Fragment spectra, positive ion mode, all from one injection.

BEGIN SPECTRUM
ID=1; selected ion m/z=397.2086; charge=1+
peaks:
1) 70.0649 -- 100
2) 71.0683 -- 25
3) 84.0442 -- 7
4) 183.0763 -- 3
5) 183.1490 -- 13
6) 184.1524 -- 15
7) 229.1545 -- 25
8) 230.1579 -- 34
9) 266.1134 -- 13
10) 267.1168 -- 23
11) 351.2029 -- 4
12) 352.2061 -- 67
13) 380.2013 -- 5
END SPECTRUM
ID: Ion C18H29N4O6+, likely [M+H]+ of C18H28N4O6; structure open. RT 365 s.

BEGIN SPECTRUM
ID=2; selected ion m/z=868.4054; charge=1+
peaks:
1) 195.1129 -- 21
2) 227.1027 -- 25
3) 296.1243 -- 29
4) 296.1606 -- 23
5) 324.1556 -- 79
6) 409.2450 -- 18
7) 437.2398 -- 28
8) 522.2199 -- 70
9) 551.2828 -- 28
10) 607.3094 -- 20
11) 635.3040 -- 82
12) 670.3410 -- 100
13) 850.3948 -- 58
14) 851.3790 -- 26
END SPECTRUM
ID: Tentative composition C37H58N9O15+. (p = 0.79). RT 371 s.
Assigned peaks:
m/z 851.3790 C37H55N8O15+ (loss of NH3)
m/z 850.3948 C37H56N9O14+ (loss of H2O)
m/z 551.2828 C25H39N6O8+
m/z 522.2199 C23H32N5O9+
m/z 227.1027 C10H15N2O4+
m/z 195.1129 C10H15N2O2+

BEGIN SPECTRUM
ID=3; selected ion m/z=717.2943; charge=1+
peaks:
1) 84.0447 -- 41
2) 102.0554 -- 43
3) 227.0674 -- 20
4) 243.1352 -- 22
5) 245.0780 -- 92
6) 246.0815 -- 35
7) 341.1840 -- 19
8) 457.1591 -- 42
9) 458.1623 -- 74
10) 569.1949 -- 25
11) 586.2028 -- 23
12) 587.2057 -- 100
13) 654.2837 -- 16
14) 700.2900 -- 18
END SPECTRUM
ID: Ion C29H45N6O15+, likely [M+H]+ of C29H44N6O15; structure open. A better scan would help confirm this. (p = 0.81). RT 371 s.
Assigned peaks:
m/z 700.2900 C29H44N6O14+•
m/z 587.2057 C23H33N5O13+•
m/z 586.2028 C28H32N3O11+
m/z 569.1949 C20H33N4O15+
m/z 458.1623 C15H28N3O13+
m/z 245.0780 C10H9N6O2+
m/z 243.1352 C12H15N6+
m/z 227.0674 C10H7N6O+
m/z 102.0554 C4H8NO2+
m/z 84.0447 C4H6NO+

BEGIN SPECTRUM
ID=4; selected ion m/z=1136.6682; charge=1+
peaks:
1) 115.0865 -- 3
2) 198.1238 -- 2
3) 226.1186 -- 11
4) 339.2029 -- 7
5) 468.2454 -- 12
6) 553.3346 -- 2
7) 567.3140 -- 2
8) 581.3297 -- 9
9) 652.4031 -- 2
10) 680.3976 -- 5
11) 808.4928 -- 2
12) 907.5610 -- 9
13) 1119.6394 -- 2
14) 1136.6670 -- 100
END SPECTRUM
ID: Precursor loses NH3 to 1119.6394. Fragments with one fitting formula: 115.0865 C5H11N2O+. RT 369 s.

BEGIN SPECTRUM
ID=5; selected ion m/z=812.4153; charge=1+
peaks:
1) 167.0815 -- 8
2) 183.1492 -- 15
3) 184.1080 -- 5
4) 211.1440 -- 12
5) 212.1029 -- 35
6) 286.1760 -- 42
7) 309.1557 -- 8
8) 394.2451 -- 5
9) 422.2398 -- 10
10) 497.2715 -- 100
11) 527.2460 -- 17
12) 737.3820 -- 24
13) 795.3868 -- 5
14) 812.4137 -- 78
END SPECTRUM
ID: Ion C35H58N9O13+, likely [M+H]+ of C35H57N9O13; structure open. (p = 0.82). RT 367 s.
Assigned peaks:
m/z 812.4137 C35H58N9O13+ precursor
m/z 795.3868 C35H55N8O13+ (loss of NH3)
m/z 737.3820 C33H53N8O11+ (loss of C2H5NO2)
m/z 527.2460 C22H35N6O9+
m/z 309.1557 C14H21N4O4+
m/z 286.1760 C13H24N3O4+
m/z 212.1029 C9H14N3O3+
m/z 211.1440 C11H19N2O2+
m/z 184.1080 C8H14N3O2+
m/z 183.1492 C10H19N2O+
m/z 167.0815 C8H11N2O2+

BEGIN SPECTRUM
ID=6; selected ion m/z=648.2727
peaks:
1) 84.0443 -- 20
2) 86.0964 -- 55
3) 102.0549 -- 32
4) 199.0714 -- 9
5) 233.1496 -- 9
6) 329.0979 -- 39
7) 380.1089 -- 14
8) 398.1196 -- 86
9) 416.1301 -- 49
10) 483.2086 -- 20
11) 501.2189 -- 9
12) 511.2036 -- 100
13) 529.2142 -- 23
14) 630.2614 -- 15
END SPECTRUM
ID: Ion C26H42N5O14+, likely [M+H]+ of C26H41N5O14; structure open. (p = 0.77). RT 364 s.
Assigned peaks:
m/z 630.2614 C26H40N5O13+ (loss of H2O)
m/z 529.2142 C22H33N4O11+
m/z 511.2036 C22H31N4O10+
m/z 501.2189 C21H33N4O10+
m/z 483.2086 C21H31N4O9+
m/z 416.1301 C16H22N3O10+
m/z 398.1196 C16H20N3O9+
m/z 380.1089 C16H18N3O8+
m/z 329.0979 C13H17N2O8+
m/z 233.1496 C10H21N2O4+
m/z 199.0714 C8H11N2O4+
m/z 102.0549 C4H8NO2+
m/z 86.0964 C5H12N+
m/z 84.0443 C4H6NO+

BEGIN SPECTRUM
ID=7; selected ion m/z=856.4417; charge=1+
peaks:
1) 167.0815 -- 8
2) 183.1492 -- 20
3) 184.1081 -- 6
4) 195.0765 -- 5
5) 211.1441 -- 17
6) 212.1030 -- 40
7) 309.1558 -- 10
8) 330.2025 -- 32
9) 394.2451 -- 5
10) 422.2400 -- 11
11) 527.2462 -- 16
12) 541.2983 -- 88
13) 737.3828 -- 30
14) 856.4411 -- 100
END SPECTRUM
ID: Ion C37H62N9O14+, likely [M+H]+ of C37H61N9O14; structure open. (p = 0.82). RT 362 s.
Assigned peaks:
m/z 856.4411 C37H62N9O14+ precursor
m/z 737.3828 C33H53N8O11+
m/z 541.2983 C24H41N6O8+
m/z 527.2462 C22H35N6O9+
m/z 309.1558 C14H21N4O4+
m/z 212.1030 C9H14N3O3+
m/z 211.1441 C11H19N2O2+
m/z 195.0765 C9H11N2O3+
m/z 184.1081 C8H14N3O2+
m/z 183.1492 C10H19N2O+
m/z 167.0815 C8H11N2O2+

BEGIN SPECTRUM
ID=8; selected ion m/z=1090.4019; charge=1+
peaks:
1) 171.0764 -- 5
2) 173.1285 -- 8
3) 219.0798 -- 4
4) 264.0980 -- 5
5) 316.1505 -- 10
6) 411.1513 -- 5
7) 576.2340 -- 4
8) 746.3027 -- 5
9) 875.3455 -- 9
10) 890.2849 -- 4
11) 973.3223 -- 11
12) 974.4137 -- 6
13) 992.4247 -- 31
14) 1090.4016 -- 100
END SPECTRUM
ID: Precursor loses H3PO4 to 992.4247. Fragments with one fitting formula: 173.1285 C8H17N2O2+, 171.0764 C7H11N2O3+. RT 363 s.

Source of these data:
Species: Escherichia coli
Instrument: Orbitrap Fusion Lumos
Study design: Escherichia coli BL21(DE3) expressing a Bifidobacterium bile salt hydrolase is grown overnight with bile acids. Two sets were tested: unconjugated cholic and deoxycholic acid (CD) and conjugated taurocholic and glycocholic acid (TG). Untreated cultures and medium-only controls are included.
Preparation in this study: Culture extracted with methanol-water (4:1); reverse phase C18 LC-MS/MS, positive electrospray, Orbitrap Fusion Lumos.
Treatment: cholic acid and deoxycholic acid
Genotype: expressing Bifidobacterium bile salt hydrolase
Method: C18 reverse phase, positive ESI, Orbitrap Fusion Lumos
Strain: BL21(DE3)
Extract: methanol-water (4:1)
Bile acid set: unconjugated (CD)
Material: bacterial culture
Study: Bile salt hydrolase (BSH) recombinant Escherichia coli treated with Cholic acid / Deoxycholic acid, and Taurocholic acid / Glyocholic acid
